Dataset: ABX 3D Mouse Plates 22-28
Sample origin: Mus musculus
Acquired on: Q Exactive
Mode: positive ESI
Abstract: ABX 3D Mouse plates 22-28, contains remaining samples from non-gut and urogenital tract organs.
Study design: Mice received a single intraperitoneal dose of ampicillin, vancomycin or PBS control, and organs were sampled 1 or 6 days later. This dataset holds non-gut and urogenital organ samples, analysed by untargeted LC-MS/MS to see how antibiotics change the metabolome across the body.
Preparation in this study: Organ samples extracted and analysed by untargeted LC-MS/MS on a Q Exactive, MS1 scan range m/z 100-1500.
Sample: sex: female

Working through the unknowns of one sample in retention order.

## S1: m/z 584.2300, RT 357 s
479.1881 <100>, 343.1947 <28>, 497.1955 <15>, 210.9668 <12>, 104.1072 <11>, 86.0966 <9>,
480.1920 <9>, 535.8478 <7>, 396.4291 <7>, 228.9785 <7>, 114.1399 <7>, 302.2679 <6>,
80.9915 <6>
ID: Fragments with one fitting formula: 104.1072 C5H14NO+, 86.0966 C5H12N+.

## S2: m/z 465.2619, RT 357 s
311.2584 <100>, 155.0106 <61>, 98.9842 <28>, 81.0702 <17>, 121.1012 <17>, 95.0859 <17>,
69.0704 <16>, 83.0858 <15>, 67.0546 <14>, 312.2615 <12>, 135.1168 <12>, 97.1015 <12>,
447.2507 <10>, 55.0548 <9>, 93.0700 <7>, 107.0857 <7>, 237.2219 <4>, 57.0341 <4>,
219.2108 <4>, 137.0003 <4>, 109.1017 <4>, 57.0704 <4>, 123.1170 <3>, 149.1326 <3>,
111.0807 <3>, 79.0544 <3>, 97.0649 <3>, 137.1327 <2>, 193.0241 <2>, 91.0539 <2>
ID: Tentatively the lipid LPG 16:1 (C22H43O9P, [M+H-H2O]+).
Annotated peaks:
55.0548 = C4H7+
57.0341 = C3H5O+
67.0546 = C5H7+
69.0704 = C5H9+
81.0702 = C6H9+
83.0858 = C6H11+
93.0700 = C7H9+
95.0859 = C7H11+
97.1015 = C7H13+
98.9842 = H4O4P+
107.0857 = C8H11+
121.1012 = C9H13+
135.1168 = C10H15+
155.0106 = C3H8O5P+
219.2108 = C16H27+
237.2219 = C16H29O+
311.2584 = C19H35O3+
447.2507 = C22H40O7P+ loss of H2O

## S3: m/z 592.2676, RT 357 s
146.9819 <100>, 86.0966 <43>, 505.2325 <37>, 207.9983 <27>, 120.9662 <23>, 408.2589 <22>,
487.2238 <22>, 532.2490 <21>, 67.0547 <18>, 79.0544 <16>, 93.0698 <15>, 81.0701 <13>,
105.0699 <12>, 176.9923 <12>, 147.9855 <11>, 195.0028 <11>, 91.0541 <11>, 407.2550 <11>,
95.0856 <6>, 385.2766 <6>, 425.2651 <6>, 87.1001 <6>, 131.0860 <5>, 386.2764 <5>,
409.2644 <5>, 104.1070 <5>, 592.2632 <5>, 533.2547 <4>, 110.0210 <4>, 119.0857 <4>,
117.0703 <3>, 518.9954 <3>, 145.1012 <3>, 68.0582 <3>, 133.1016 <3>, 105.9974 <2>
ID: Tentatively the lipid LPS 22:6 (C28H44NO9P, [M+Na]+).
Annotated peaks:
67.0547 = C5H7+
79.0544 = C6H7+
81.0701 = C6H9+
86.0966 = C5H12N+
91.0541 = C7H7+
93.0698 = C7H9+
95.0856 = C7H11+
104.1070 = C5H14NO+
105.0699 = C8H9+
131.0860 = C10H11+
146.9819 = C2H5NaO4P+
176.9923 = C3H7NaO5P+
195.0028 = C3H9NaO6P+
207.9983 = C3H8NNaO6P+
505.2325 = C25H39NaO7P+ loss of C3H5NO2
592.2632 = C28H44NNaO9P+ precursor

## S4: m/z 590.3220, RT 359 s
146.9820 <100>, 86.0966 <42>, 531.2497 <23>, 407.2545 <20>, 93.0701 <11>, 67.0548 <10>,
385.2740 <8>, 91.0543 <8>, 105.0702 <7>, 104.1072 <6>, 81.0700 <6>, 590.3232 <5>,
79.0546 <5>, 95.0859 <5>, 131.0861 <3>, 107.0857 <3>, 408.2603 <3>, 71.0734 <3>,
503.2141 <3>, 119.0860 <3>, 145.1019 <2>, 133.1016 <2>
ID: Tentatively the lipid LPC 22:6 (C30H50NO7P, [M+Na]+).
Annotated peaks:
67.0548 = C5H7+
79.0546 = C6H7+
81.0700 = C6H9+
86.0966 = C5H12N+
91.0543 = C7H7+
93.0701 = C7H9+
95.0859 = C7H11+
104.1072 = C5H14NO+
105.0702 = C8H9+
146.9820 = C2H5NaO4P+
385.2740 = C25H37O3+
531.2497 = C27H41NaO7P+ loss of C3H9N
590.3232 = C30H50NNaO7P+ precursor

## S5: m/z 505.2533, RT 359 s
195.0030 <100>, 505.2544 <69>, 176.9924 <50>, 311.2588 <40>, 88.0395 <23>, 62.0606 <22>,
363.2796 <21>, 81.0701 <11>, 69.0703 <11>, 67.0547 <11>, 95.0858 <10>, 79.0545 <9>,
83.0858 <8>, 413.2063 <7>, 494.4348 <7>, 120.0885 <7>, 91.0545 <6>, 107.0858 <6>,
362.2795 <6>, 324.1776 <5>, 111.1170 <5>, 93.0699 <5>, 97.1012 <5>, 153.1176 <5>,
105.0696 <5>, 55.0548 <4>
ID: Ion C22H43NaO9P+, likely [M+Na]+ of C22H43O9P; structure open. Class: Glycerophospholipids. A better scan would help confirm this.
Annotated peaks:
55.0548 = C4H7+
67.0547 = C5H7+
69.0703 = C5H9+
79.0545 = C6H7+
81.0701 = C6H9+
83.0858 = C6H11+
91.0545 = C7H7+
93.0699 = C7H9+
95.0858 = C7H11+
97.1012 = C7H13+
105.0696 = C8H9+
107.0858 = C8H11+
111.1170 = C8H15+
176.9924 = C3H7NaO5P+
195.0030 = C3H9NaO6P+
311.2588 = C19H35O3+
413.2063 = C19H35NaO6P+ loss of C3H8O3
505.2544 = C22H43NaO9P+ precursor

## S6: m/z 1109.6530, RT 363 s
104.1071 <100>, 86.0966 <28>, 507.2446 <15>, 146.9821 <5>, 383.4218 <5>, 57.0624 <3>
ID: Tentative composition C56H100N2NaO14P2+.
Annotated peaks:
86.0966 = C5H12N+
104.1071 = C5H14NO+
146.9821 = C2H5NaO4P+

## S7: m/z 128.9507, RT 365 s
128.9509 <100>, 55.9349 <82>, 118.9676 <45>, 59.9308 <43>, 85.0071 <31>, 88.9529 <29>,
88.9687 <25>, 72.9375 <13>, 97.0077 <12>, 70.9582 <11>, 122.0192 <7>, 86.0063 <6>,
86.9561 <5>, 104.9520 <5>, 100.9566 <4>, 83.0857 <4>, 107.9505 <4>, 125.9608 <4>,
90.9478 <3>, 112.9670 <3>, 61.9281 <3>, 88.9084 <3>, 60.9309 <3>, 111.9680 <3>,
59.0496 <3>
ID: Reads as inorganic or metal-containing ion.

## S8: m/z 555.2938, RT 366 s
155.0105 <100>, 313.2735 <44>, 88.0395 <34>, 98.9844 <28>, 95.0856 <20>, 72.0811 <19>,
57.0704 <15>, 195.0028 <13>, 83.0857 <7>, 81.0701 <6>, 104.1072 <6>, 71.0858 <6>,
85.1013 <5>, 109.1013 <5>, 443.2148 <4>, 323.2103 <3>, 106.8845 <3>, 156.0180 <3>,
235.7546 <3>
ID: Tentatively the lipid LPI 16:0 (C25H49O12P, [M+H-H2O]+).
Annotated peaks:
57.0704 = C4H9+
71.0858 = C5H11+
81.0701 = C6H9+
83.0857 = C6H11+
85.1013 = C6H13+
95.0856 = C7H11+
98.9844 = H4O4P+
109.1013 = C8H13+
155.0105 = C3H8O5P+
313.2735 = C19H37O3+

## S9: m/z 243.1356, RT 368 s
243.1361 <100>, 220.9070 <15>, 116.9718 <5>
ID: Ion formula C14H20NaO2+; adduct and structure open. Another ion of the same compound would help confirm this.

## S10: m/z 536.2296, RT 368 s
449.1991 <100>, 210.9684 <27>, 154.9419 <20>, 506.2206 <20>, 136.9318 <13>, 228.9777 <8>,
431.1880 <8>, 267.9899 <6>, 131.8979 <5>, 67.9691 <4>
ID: Tentative formulas, best first: C22H45KNO7P2+ 0.11. Neutral losses: CH2O to 506.2206.

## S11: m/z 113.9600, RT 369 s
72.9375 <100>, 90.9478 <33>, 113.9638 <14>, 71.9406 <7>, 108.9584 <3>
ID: Reads as inorganic or metal-containing ion.

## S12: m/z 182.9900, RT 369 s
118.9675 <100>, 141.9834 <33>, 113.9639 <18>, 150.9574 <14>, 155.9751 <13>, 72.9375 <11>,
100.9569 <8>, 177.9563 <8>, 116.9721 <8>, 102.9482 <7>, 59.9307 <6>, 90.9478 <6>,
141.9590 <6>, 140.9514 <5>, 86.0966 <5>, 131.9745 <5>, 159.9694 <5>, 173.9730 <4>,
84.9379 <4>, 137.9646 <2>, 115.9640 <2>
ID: Reads as inorganic or metal-containing ion.

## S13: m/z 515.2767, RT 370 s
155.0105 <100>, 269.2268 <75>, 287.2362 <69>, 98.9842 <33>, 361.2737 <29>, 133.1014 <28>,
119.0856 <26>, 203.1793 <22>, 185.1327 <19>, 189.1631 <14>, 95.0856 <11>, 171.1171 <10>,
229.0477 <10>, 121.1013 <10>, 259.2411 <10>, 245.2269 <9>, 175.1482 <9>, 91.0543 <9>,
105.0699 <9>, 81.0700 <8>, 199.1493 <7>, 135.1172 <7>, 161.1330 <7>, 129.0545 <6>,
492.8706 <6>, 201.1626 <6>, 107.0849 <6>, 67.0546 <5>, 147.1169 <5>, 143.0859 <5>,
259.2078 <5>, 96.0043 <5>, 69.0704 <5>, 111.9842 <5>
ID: Tentative composition C26H44O8P+.
Annotated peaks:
67.0546 = C5H7+
69.0704 = C5H9+
81.0700 = C6H9+
91.0543 = C7H7+
95.0856 = C7H11+
98.9842 = H4O4P+
105.0699 = C8H9+
107.0849 = C8H11+
119.0856 = C9H11+
121.1013 = C9H13+
129.0545 = C6H9O3+
133.1014 = C10H13+
135.1172 = C10H15+
143.0859 = C11H11+
147.1169 = C11H15+
155.0105 = C3H8O5P+
161.1330 = C12H17+
171.1171 = C13H15+
175.1482 = C13H19+
185.1327 = C14H17+
189.1631 = C14H21+
199.1493 = C15H19+
203.1793 = C15H23+
229.0477 = C6H14O7P+
245.2269 = C18H29+
269.2268 = C20H29+
287.2362 = C20H31O+
361.2737 = C23H37O3+

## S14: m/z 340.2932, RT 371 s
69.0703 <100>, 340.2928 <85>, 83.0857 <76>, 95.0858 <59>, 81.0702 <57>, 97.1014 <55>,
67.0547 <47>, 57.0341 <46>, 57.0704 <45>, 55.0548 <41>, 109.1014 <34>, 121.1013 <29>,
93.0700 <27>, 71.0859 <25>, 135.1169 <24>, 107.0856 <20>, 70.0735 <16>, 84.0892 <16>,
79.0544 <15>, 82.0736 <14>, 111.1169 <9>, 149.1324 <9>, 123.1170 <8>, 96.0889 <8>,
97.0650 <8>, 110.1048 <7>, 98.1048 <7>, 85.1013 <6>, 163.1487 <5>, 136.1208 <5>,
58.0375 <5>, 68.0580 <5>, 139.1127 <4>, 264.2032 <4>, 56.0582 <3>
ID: Fragments with one fitting formula: 135.1169 C10H15+, 123.1170 C9H15+, 121.1013 C9H13+, 111.1169 C8H15+, 109.1014 C8H13+, 107.0856 C8H11+, 97.1014 C7H13+, 97.0650 C6H9O+, 95.0858 C7H11+, 93.0700 C7H9+, 85.1013 C6H13+, 83.0857 C6H11+, 81.0702 C6H9+, 79.0544 C6H7+, 71.0859 C5H11+, 69.0703 C5H9+, 67.0547 C5H7+, 57.0704 C4H9+, 57.0341 C3H5O+, 55.0548 C4H7+.

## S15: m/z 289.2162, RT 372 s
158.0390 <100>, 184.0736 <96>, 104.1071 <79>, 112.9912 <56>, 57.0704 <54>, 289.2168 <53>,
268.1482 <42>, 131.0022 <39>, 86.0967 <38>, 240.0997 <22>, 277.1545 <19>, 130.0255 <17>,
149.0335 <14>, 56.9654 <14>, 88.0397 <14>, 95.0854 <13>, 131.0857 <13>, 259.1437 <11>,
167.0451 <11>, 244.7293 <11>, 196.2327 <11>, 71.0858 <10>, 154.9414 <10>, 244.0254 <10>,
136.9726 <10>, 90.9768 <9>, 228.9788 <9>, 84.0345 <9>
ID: Fragments with one fitting formula: 131.0857 C10H11+, 95.0854 C7H11+, 88.0397 C3H6NO2+, 86.0967 C5H12N+, 71.0858 C5H11+, 57.0704 C4H9+.
